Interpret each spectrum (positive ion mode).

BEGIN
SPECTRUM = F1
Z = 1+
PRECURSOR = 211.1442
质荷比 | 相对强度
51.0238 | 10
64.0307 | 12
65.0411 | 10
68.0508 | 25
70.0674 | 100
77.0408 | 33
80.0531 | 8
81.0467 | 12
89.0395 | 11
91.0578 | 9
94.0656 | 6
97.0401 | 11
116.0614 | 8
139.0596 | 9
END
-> Composition C11H19N2O2+; not identified further. A better scan would help confirm this. Much of the strong signal is not assigned to this ion. Observed at 74 s.

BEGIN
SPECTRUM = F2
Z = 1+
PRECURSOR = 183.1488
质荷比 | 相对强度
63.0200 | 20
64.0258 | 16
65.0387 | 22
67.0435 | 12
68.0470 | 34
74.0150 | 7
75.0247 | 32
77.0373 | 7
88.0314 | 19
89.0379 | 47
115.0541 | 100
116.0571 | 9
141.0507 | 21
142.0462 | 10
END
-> Ion formula probably C10H19N2O+. A better scan would help confirm this. Much of the strong signal is not assigned to this ion. Observed at 70 s.

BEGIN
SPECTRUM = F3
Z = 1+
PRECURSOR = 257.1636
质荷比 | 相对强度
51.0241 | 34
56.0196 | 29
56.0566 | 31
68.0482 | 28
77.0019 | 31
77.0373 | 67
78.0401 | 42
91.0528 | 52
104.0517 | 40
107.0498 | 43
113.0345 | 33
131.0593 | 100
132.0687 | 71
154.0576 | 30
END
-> Tentative formulas, best first: C16H21N2O+ (59% of fragment height). If right, neutral C16H20N2O, [M+H]+. If C16H21N2O+: fragments: 131.0593 C8H7N2+, 107.0498 C7H7O+, 91.0528 C7H7+, 77.0373 C6H5+, 68.0482 C4H6N+, 51.0241 C4H3+. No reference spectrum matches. Observed at 81 s.

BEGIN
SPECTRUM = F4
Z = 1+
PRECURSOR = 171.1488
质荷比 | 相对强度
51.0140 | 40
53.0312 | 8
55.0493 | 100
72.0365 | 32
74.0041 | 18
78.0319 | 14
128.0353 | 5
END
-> Composition C9H19N2O+; not identified further. A better scan would help confirm this. Much of the strong signal is not assigned to this ion. Observed at 91 s.

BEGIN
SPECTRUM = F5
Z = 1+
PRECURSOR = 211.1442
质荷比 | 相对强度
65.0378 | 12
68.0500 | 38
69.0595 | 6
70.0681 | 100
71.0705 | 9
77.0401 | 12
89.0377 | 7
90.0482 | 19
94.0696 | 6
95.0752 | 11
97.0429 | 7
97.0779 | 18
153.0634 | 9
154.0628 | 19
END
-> Composition C11H19N2O2+; not identified further. A better scan would help confirm this. Much of the strong signal is not assigned to this ion. Observed at 73 s.

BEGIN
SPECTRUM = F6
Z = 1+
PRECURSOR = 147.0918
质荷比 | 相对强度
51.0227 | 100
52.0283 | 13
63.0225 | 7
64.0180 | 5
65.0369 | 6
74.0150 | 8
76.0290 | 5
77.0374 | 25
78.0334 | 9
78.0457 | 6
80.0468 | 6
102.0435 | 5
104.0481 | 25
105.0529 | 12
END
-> [M+H]+ of C9H10N2; best candidate, uncertain: Dimethylbenzimidazole, Cc1cc2nc[nH]c2cc1C. Estimated probability 0.50. Observed at 94 s.
Annotated peaks: 104.0481: C7H6N+; 78.0334: C5H4N+; 77.0374: C6H5+; 65.0369: C5H5+; 64.0180: C4H2N+; 63.0225: C5H3+; 51.0227: C4H3+
Possible structures for C9H10N2 [M+H]+ (probability): 0.50 Dimethylbenzimidazole, Cc1cc2nc[nH]c2cc1C; 0.06 1,3-Dimethylpyrrolo[1,2-a]pyrazine, Cc1cn2cccc2c(C)n1; 0.05 3,4-Dimethylpyrrolo[1,2-a]pyrazine, Cc1ncc2cccn2c1C; 0.39 other

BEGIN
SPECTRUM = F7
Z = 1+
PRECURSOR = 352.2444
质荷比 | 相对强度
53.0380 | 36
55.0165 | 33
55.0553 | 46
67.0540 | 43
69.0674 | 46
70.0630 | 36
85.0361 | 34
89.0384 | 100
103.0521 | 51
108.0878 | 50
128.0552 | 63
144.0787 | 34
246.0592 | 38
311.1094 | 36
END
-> Fragments with one fitting formula: 89.0384 C7H5+, 55.0553 C4H7+, 55.0165 C3H3O+. Formula: undetermined. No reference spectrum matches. Observed at 93 s.

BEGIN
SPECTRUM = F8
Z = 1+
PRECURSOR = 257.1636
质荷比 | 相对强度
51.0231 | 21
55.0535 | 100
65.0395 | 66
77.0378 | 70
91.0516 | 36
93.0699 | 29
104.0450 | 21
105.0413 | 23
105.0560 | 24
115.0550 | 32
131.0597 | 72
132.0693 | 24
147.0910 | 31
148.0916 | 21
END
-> Tentative formulas, best first: C16H21N2O+ (67% of fragment height). If right, neutral C16H20N2O, [M+H]+. If C16H21N2O+: fragments: 147.0910 C9H11N2+, 131.0597 C8H7N2+, 115.0550 C9H7+, 93.0699 C7H9+, 77.0378 C6H5+, 65.0395 C5H5+, 55.0535 C4H7+, 51.0231 C4H3+. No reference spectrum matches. Observed at 81 s.

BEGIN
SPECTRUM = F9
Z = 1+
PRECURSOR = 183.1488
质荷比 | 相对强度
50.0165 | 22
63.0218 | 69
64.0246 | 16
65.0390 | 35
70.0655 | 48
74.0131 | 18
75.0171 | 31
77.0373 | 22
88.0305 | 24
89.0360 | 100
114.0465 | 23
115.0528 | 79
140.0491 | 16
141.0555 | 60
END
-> Ion formula probably C10H19N2O+. A better scan would help confirm this. Much of the strong signal is not assigned to this ion. Observed at 70 s.

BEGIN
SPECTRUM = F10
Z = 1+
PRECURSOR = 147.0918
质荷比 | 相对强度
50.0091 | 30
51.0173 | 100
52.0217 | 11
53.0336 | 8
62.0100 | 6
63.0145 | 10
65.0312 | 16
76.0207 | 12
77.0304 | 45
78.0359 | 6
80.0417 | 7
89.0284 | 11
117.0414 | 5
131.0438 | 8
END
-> Ion formula probably C9H11N2+. Much of the strong signal is not assigned to this ion. Observed at 88 s.

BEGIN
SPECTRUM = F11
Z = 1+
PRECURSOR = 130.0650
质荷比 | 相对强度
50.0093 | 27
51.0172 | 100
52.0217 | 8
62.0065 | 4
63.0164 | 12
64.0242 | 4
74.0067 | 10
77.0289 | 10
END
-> Ion formula probably C9H8N+. Much of the strong signal is not assigned to this ion. Observed at 83 s.

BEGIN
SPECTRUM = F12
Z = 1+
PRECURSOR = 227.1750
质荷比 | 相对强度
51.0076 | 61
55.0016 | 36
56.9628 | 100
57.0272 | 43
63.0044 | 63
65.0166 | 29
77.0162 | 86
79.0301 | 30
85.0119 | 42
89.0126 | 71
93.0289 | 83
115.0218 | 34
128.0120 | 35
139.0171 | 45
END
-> Ion formula probably C12H23N2O2+. A better scan would help confirm this. Much of the strong signal is not assigned to this ion. Observed at 87 s.

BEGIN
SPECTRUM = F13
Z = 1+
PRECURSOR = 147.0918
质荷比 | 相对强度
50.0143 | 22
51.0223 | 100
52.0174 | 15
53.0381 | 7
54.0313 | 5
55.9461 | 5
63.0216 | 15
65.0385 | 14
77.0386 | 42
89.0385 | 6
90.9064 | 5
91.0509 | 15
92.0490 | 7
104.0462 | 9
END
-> [M+H]+ of C9H10N2, probably Dimethylbenzimidazole, Cc1cc2nc[nH]c2cc1C. Estimated probability 0.71. Observed at 84 s.
Annotated peaks: 92.0490: C6H6N+; 89.0385: C7H5+; 77.0386: C6H5+ phenyl; 65.0385: C5H5+; 63.0216: C5H3+; 53.0381: C4H5+; 52.0174: C3H2N+; 51.0223: C4H3+
Possible structures for C9H10N2 [M+H]+ (probability): 0.71 Dimethylbenzimidazole, Cc1cc2nc[nH]c2cc1C; 0.29 other

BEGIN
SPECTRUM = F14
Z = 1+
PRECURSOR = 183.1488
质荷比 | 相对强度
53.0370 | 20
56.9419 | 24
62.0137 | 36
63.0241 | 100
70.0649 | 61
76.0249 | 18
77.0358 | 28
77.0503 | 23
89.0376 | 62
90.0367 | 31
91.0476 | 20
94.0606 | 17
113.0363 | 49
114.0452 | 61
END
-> Ion formula probably C10H19N2O+. A better scan would help confirm this. Much of the strong signal is not assigned to this ion. Observed at 70 s.

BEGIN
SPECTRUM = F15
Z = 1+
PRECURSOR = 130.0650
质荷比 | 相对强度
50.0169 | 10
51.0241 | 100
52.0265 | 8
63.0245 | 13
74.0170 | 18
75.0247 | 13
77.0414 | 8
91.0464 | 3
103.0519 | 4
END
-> Composition C9H8N+; not identified further. A better scan would help confirm this. Estimated probability 0.98. Observed at 74 s.
Annotated peaks: 51.0241: C4H3+

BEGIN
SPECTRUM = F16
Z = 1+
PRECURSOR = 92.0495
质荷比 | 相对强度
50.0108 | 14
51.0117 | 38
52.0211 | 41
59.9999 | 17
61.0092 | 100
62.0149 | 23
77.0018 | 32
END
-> Composition C6H6N+; not identified further. A better scan would help confirm this. Much of the strong signal is not assigned to this ion. Observed at 72 s.

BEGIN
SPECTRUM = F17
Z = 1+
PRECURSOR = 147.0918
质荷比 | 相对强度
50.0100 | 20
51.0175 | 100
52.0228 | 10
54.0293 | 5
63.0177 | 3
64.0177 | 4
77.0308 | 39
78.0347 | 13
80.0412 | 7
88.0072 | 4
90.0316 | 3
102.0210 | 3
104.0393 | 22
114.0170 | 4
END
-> Ion formula probably C9H11N2+. Much of the strong signal is not assigned to this ion. Observed at 83 s.

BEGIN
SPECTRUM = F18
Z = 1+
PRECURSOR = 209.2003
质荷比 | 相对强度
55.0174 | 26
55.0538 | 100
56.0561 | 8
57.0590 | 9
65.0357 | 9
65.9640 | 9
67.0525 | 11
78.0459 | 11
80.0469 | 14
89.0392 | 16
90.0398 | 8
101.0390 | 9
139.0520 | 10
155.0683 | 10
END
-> Composition C13H25N2+; not identified further. A better scan would help confirm this. Estimated probability 0.97. Observed at 90 s.
Annotated peaks: 89.0392: C7H5+; 67.0525: C5H7+; 55.0538: C4H7+

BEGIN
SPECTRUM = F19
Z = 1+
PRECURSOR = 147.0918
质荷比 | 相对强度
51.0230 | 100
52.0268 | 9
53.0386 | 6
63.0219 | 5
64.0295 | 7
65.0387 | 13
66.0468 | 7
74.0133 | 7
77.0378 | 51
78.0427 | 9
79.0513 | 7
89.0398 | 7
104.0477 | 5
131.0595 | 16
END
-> [M+H]+ of C9H10N2, probably Dimethylbenzimidazole, Cc1cc2nc[nH]c2cc1C. Estimated probability 0.72. Observed at 84 s.
Annotated peaks: 131.0595: C8H7N2+; 104.0477: C7H6N+; 89.0398: C7H5+; 77.0378: C6H5+ phenyl; 65.0387: C5H5+; 63.0219: C5H3+; 53.0386: C4H5+; 51.0230: C4H3+
Possible structures for C9H10N2 [M+H]+ (probability): 0.72 Dimethylbenzimidazole, Cc1cc2nc[nH]c2cc1C; 0.28 other

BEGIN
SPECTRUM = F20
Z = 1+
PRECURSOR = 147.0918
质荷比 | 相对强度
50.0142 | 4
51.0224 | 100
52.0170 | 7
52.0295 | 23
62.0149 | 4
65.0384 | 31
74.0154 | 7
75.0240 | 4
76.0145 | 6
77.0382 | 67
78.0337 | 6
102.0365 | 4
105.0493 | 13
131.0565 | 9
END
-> [M+H]+ of C9H10N2, probably Dimethylbenzimidazole, Cc1cc2nc[nH]c2cc1C. Estimated probability 0.70. Observed at 89 s.
Annotated peaks: 78.0337: C5H4N+; 77.0382: C6H5+ phenyl; 65.0384: C5H5+; 52.0170: C3H2N+; 51.0224: C4H3+
Possible structures for C9H10N2 [M+H]+ (probability): 0.70 Dimethylbenzimidazole, Cc1cc2nc[nH]c2cc1C; 0.30 other

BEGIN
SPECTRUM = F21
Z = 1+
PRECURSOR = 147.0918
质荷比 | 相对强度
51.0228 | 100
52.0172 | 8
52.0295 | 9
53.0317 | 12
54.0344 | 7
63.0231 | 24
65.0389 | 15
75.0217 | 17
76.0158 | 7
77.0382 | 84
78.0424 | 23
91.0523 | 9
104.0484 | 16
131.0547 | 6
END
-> [M+H]+ of C9H10N2, probably Dimethylbenzimidazole, Cc1cc2nc[nH]c2cc1C. Estimated probability 0.72. Observed at 83 s.
Annotated peaks: 104.0484: C7H6N+; 77.0382: C6H5+ phenyl; 65.0389: C5H5+; 63.0231: C5H3+; 54.0344: C3H4N+; 52.0172: C3H2N+; 51.0228: C4H3+
Possible structures for C9H10N2 [M+H]+ (probability): 0.72 Dimethylbenzimidazole, Cc1cc2nc[nH]c2cc1C; 0.28 other

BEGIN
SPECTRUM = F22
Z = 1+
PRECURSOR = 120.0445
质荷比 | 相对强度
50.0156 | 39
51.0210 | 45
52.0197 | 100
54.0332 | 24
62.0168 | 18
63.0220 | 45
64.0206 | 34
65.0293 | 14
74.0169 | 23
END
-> Composition C7H6NO+; not identified further. A better scan would help confirm this. Much of the strong signal is not assigned to this ion. Observed at 71 s.

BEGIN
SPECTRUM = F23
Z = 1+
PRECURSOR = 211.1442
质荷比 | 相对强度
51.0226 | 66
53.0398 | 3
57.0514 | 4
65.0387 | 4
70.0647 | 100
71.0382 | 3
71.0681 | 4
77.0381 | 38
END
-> Tentatively Cyclo(proline-leucine), CC(C)CC1NC(=O)C2CCCN2C1=O or a related isomer (C11H18N2O2, [M+H]+). Estimated probability 0.51. Observed at 69 s.
Annotated peaks: 77.0381: C6H5+; 70.0647: C4H8N+; 65.0387: C5H5+; 51.0226: C4H3+
Possible structures for C11H18N2O2 [M+H]+ (probability): 0.51 Cyclo(proline-leucine), CC(C)CC1NC(=O)C2CCCN2C1=O; 0.49 other

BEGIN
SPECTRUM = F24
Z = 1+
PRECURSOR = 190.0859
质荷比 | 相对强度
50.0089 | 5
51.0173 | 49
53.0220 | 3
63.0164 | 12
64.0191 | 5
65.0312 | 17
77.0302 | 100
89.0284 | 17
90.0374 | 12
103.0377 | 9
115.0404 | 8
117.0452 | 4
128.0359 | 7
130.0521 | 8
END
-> Composition C11H12NO2+; not identified further. A better scan would help confirm this. Much of the strong signal is not assigned to this ion. Observed at 83 s.

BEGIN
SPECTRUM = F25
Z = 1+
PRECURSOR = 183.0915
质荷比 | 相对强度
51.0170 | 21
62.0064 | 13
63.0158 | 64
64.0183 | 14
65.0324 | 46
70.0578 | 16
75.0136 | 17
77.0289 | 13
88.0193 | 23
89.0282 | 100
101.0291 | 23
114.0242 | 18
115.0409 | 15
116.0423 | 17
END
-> Ion formula probably C12H11N2+. A better scan would help confirm this. Much of the strong signal is not assigned to this ion. Observed at 69 s.

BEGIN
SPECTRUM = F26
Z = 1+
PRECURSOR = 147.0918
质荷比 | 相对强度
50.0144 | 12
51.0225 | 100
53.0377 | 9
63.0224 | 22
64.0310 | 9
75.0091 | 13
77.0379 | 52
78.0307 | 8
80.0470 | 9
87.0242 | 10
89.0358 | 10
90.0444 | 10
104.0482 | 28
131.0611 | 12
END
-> Likely formula C9H10N2 ([M+H]+, ion C9H11N2+). Estimated probability 0.78. Observed at 89 s.
Annotated peaks: 131.0611: C8H7N2+; 104.0482: C7H6N+; 77.0379: C6H5+; 63.0224: C5H3+; 53.0377: C4H5+; 51.0225: C4H3+
Possible structures for C9H10N2 [M+H]+ (probability): 0.50 Dimethylbenzimidazole, Cc1cc2nc[nH]c2cc1C; 0.06 1,3-Dimethylpyrrolo[1,2-a]pyrazine, Cc1cn2cccc2c(C)n1; 0.05 3,4-Dimethylpyrrolo[1,2-a]pyrazine, Cc1ncc2cccn2c1C; 0.39 other

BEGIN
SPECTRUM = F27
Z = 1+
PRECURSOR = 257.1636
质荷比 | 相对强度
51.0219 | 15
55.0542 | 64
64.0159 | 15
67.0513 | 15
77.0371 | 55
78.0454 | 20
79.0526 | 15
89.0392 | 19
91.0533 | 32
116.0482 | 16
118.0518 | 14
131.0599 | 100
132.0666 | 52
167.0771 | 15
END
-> Tentative formulas, best first: C16H21N2O+ (73% of fragment height). If right, neutral C16H20N2O, [M+H]+. If C16H21N2O+: peaks explained: 131.0599 C8H7N2+, 116.0482 C8H6N+, 91.0533 C7H7+, 89.0392 C7H5+, 79.0526 C6H7+, 77.0371 C6H5+, 55.0542 C4H7+, 51.0219 C4H3+. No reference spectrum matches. Observed at 80 s.

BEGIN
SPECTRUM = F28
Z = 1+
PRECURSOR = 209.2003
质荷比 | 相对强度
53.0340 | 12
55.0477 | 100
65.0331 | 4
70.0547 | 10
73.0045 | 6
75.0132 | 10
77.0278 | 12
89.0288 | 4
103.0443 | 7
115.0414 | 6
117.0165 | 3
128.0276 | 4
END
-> Composition C13H25N2+; not identified further. A better scan would help confirm this. Much of the strong signal is not assigned to this ion. Observed at 91 s.

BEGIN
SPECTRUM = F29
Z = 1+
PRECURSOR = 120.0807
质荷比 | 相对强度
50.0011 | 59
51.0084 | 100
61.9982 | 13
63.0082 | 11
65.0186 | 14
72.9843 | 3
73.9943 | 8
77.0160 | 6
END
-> Composition C8H10N+; not identified further. A better scan would help confirm this. Much of the strong signal is not assigned to this ion. Observed at 76 s.

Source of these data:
Source: Antarctic bacteria
Mass spectrometer: Agilent QTOF
Study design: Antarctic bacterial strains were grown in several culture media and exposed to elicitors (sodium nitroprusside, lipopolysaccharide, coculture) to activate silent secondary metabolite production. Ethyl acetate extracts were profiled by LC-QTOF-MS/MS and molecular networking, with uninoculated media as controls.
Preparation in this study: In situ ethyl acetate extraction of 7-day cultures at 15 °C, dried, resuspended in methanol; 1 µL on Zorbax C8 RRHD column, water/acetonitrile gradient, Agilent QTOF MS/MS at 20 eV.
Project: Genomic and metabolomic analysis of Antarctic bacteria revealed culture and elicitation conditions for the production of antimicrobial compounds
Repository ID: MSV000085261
